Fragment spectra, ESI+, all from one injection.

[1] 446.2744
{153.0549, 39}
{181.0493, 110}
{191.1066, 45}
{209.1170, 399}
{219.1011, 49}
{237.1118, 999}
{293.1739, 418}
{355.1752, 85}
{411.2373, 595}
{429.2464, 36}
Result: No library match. No formula scored well. RT = 491 s

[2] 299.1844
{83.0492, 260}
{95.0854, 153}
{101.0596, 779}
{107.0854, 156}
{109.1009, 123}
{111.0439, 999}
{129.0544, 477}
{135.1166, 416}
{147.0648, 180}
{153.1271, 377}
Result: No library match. No formula scored well. Small ions: 153.1271 C10H17O+, 147.0648 C6H11O4+, 135.1166 C10H15+, 129.0544 C6H9O3+, 111.0439 C6H7O2+, 109.1009 C8H13+, 107.0854 C8H11+, 101.0596 C5H9O2+, 95.0854 C7H11+, 83.0492 C5H7O+. RT = 509 s

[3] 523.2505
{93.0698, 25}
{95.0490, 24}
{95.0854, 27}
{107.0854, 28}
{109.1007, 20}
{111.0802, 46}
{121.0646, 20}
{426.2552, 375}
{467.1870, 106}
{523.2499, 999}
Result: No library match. No formula scored well. Small ions: 121.0646 C8H9O+, 111.0802 C7H11O+, 109.1007 C8H13+, 107.0854 C8H11+, 95.0854 C7H11+, 95.0490 C6H7O+, 93.0698 C7H9+. RT = 507 s

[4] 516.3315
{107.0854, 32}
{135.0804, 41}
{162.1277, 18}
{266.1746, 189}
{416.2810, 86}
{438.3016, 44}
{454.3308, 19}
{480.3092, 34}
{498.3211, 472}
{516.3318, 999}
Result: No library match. No formula scored well. Small ions: 135.0804 C9H11O+, 107.0854 C8H11+. RT = 462 s

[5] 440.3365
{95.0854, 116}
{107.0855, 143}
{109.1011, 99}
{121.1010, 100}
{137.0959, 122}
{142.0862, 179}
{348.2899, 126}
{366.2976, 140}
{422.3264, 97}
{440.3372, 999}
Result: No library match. No formula scored well. Small ions: 142.0862 C7H12NO2+, 137.0959 C9H13O+, 121.1010 C9H13+, 109.1011 C8H13+, 107.0855 C8H11+, 95.0854 C7H11+. RT = 489 s

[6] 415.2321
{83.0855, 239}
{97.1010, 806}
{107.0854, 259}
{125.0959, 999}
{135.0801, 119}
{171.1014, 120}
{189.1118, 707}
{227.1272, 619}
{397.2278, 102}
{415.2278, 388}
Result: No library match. No formula scored well. Small ions: 171.1014 C9H15O3+, 135.0801 C9H11O+, 125.0959 C8H13O+, 107.0854 C8H11+, 97.1010 C7H13+, 83.0855 C6H11+. RT = 476 s

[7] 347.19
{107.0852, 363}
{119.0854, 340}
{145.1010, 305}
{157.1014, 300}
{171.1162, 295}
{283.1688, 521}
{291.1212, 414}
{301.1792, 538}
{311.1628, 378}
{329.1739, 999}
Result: Likely calcium adduct ion: CaC16H34NO2Cl+. Estimated probability 0.64. RT = 475 s

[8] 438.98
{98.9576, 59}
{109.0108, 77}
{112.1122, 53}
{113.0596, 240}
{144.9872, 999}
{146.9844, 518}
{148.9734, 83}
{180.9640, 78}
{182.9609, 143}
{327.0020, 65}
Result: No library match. No formula scored well. Small ions: 113.0596 C6H9O2+, 112.1122 C7H14N+. RT = 467 s

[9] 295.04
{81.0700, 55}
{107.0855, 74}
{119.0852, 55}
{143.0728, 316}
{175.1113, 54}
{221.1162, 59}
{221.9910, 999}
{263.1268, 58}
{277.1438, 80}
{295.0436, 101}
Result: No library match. No formula scored well. Small ions: 81.0700 C6H9+. RT = 474 s

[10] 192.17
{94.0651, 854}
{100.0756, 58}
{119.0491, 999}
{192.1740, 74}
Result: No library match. No formula scored well. RT = 468 s

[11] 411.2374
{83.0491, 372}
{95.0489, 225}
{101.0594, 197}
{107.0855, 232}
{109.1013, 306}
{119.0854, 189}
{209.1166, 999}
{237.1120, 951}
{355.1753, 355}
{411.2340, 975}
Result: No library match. No formula scored well. Small ions: 119.0854 C9H11+, 109.1013 C8H13+, 107.0855 C8H11+, 101.0594 C5H9O2+, 95.0489 C6H7O+, 83.0491 C5H7O+. RT = 492 s

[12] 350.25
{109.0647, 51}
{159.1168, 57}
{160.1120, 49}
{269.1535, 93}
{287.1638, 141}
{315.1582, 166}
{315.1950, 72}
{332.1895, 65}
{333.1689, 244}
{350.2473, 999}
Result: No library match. No formula scored well. Small ions: 160.1120 C11H14N+, 159.1168 C12H15+, 109.0647 C7H9O+. RT = 472 s

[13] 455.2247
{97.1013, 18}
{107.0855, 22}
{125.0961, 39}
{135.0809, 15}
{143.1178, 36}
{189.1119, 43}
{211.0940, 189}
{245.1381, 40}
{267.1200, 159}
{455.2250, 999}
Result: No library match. No formula scored well. Small ions: 143.1178 C7H15N2O+, 125.0961 C8H13O+, 107.0855 C8H11+, 97.1013 C7H13+. RT = 468 s

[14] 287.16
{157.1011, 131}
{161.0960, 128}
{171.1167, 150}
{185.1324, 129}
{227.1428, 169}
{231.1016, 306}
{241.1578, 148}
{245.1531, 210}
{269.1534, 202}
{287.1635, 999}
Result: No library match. No formula scored well. RT = 494 s

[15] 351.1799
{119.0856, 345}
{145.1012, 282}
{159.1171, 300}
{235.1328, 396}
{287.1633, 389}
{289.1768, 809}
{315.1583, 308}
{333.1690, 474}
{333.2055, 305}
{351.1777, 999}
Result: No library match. No formula scored well. Small ions: 159.1171 C12H15+, 119.0856 C9H11+. RT = 471 s
